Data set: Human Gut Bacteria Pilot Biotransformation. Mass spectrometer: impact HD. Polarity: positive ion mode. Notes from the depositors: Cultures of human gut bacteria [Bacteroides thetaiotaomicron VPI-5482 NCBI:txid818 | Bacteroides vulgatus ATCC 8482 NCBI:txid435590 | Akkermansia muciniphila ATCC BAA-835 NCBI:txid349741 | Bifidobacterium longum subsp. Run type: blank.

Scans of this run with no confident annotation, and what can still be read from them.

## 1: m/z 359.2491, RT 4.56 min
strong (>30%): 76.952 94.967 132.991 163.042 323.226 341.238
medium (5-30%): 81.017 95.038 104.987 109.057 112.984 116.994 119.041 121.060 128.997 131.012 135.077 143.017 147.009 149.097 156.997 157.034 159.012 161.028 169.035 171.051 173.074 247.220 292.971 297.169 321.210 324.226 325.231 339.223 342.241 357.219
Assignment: Mass differences fit H2O to 341.238, 2 H2O to 323.226. No formula scored well. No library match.

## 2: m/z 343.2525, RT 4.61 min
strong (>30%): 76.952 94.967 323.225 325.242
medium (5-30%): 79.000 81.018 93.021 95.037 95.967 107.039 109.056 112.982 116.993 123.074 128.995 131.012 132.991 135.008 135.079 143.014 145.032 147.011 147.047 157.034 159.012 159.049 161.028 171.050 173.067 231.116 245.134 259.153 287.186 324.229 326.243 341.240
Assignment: Mass differences fit H2O to 325.242. No formula scored well. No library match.

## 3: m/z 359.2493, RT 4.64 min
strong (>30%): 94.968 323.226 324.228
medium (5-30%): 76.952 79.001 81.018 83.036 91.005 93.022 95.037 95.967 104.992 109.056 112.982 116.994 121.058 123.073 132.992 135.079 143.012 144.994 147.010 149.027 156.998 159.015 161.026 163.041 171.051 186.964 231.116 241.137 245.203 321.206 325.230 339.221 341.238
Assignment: Mass differences fit H2O to 341.238, 2 H2O to 323.226. No formula scored well. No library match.

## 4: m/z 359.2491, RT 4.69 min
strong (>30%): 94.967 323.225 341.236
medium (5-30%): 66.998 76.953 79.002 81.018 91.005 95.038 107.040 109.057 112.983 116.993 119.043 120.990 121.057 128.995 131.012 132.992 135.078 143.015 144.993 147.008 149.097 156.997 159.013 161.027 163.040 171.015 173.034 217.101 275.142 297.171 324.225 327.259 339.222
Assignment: Mass differences fit H2O to 341.236. No formula scored well. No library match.

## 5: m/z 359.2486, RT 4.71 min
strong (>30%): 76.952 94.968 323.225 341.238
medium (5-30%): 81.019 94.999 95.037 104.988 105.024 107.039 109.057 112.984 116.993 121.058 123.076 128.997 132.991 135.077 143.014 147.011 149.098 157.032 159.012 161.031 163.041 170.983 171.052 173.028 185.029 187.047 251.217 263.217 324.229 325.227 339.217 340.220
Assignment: Mass differences fit H2O to 341.238, 2 H2O to 323.225. No formula scored well. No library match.

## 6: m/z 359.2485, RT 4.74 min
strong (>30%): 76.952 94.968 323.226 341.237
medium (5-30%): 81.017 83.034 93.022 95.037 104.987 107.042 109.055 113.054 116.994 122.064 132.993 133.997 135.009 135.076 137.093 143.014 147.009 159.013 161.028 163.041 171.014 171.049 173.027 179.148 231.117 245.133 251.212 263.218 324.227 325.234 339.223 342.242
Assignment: Mass differences fit H2O to 341.237, 2 H2O to 323.226. No formula scored well. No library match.

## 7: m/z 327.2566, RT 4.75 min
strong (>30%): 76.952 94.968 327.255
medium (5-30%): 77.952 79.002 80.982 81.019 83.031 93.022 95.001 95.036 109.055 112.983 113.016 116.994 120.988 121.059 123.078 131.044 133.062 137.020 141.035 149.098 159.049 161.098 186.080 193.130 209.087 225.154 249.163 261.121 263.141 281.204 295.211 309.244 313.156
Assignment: Mass differences fit H2O to 309.244. No formula scored well. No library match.

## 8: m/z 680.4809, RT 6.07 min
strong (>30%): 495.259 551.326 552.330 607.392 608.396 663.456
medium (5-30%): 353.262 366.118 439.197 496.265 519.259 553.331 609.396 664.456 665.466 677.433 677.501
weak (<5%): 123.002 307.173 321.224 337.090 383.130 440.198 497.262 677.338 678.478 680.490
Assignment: Likely Tris(2,4-di-tert-butylphenyl)phosphate, CC(C)(C)c1ccc(OP(=O)(Oc2ccc(C(C)(C)C)cc2C(C)(C)C)Oc2ccc(C(C)(C)C)cc2C(C)(C)C)c(C(C)(C)C)c1 or a close isomer (C42H63O4P, [M+NH4]+). (p = 0.86).
Structure candidates for C42H63O4P [M+NH4]+, most likely first: Tris(2,4-di-tert-butylphenyl)phosphate, CC(C)(C)c1ccc(OP(=O)(Oc2ccc(C(C)(C)C)cc2C(C)(C)C)Oc2ccc(C(C)(C)C)cc2C(C)(C)C)c(C(C)(C)C)c1: 40%; something else: 60%
Annotated peaks: m/z 663.456 C42H64O4P+ (NH3 lost); m/z 607.392 C38H56O4P+ (C4H11N lost); m/z 551.326 C34H48O4P+

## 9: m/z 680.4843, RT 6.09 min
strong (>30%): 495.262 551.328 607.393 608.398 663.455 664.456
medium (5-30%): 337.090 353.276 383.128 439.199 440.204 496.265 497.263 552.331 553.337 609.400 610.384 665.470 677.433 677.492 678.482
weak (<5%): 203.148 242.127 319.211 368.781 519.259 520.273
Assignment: Ion formula probably C42H67NO4P+. (p = 0.86).
Annotated peaks: m/z 663.455 C42H64O4P+ (NH3 lost); m/z 607.393 C38H56O4P+ (C4H11N lost); m/z 551.328 C34H48O4P+

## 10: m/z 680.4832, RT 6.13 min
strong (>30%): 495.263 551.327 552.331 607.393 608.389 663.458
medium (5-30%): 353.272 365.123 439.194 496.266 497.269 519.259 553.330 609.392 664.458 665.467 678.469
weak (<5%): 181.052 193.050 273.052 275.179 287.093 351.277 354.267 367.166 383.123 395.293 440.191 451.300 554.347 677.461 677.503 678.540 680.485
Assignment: Ion formula probably C42H67NO4P+. (p = 0.74).
Annotated peaks: m/z 680.485 C42H67NO4P+ precursor; m/z 664.458 C42H65O4P+•; m/z 663.458 C42H64O4P+ (NH3 lost); m/z 608.389 C37H55NO4P+ (C5H12 lost); m/z 607.393 C38H56O4P+ (C4H11N lost); m/z 551.327 C34H48O4P+; m/z 353.272 C24H35NO+•

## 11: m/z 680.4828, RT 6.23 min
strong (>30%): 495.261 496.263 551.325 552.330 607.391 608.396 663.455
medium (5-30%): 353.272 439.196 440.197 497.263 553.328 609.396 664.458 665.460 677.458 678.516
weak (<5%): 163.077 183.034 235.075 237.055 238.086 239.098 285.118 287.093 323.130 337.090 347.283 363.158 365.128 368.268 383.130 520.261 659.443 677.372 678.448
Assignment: Ion formula probably C42H67NO4P+. Class: Organic phosphoric acids and derivatives. (p = 0.86).
Annotated peaks: m/z 664.458 C42H65O4P+•; m/z 663.455 C42H64O4P+ (NH3 lost); m/z 607.391 C38H56O4P+ (C4H11N lost); m/z 551.325 C34H48O4P+; m/z 353.272 C24H35NO+•

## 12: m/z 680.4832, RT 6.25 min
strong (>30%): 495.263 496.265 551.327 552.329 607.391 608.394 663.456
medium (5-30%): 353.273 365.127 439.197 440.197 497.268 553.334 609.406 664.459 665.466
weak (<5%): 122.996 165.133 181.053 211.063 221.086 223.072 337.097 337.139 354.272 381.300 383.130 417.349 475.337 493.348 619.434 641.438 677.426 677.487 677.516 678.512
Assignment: Likely Tris(2,4-di-tert-butylphenyl)phosphate, CC(C)(C)c1ccc(OP(=O)(Oc2ccc(C(C)(C)C)cc2C(C)(C)C)Oc2ccc(C(C)(C)C)cc2C(C)(C)C)c(C(C)(C)C)c1 or a close isomer (C42H63O4P, [M+NH4]+). (p = 0.85).
Structure candidates for C42H63O4P [M+NH4]+, most likely first: Tris(2,4-di-tert-butylphenyl)phosphate, CC(C)(C)c1ccc(OP(=O)(Oc2ccc(C(C)(C)C)cc2C(C)(C)C)Oc2ccc(C(C)(C)C)cc2C(C)(C)C)c(C(C)(C)C)c1: 40%; something else: 60%
Annotated peaks: m/z 663.456 C42H64O4P+ (NH3 lost); m/z 609.406 C38H58O4P+ (C4H9N lost); m/z 607.391 C38H56O4P+ (C4H11N lost); m/z 551.327 C34H48O4P+; m/z 440.197 C25H31NO4P+; m/z 353.273 C24H35NO+•; m/z 337.097 C20H18O3P+

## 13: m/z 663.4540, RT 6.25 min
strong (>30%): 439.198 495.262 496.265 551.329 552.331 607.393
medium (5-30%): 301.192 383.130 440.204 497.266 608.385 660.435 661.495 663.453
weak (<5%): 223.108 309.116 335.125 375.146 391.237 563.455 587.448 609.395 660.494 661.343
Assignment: The ion is C42H64O4P+. A better scan would help confirm this.

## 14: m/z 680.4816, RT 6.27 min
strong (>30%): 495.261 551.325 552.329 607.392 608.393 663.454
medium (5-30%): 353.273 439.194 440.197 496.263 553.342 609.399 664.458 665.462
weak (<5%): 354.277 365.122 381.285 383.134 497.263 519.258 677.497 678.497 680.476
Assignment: Ion formula probably C42H67NO4P+.

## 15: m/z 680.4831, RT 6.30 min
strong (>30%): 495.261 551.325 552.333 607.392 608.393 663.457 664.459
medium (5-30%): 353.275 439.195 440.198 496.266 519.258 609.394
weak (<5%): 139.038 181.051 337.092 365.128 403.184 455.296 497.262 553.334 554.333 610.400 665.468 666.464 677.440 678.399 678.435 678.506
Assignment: Likely Tris(2,4-di-tert-butylphenyl)phosphate, CC(C)(C)c1ccc(OP(=O)(Oc2ccc(C(C)(C)C)cc2C(C)(C)C)Oc2ccc(C(C)(C)C)cc2C(C)(C)C)c(C(C)(C)C)c1 or a close isomer (C42H63O4P, [M+NH4]+). (p = 0.74).
Structure candidates for C42H63O4P [M+NH4]+, most likely first: Tris(2,4-di-tert-butylphenyl)phosphate, CC(C)(C)c1ccc(OP(=O)(Oc2ccc(C(C)(C)C)cc2C(C)(C)C)Oc2ccc(C(C)(C)C)cc2C(C)(C)C)c(C(C)(C)C)c1: 37%; something else: 63%
Annotated peaks: m/z 664.459 C42H65O4P+•; m/z 663.457 C42H64O4P+ (NH3 lost); m/z 607.392 C38H56O4P+ (C4H11N lost); m/z 552.333 C34H49O4P+•; m/z 551.325 C34H48O4P+

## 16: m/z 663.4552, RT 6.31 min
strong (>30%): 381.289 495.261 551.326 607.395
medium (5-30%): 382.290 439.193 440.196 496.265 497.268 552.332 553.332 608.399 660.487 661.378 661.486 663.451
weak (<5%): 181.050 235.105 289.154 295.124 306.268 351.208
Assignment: Tentatively Tris(2,4-di-tert-butylphenyl)phosphate, CC(C)(C)c1ccc(OP(=O)(Oc2ccc(C(C)(C)C)cc2C(C)(C)C)Oc2ccc(C(C)(C)C)cc2C(C)(C)C)c(C(C)(C)C)c1 (C42H63O4P, [M+H]+).
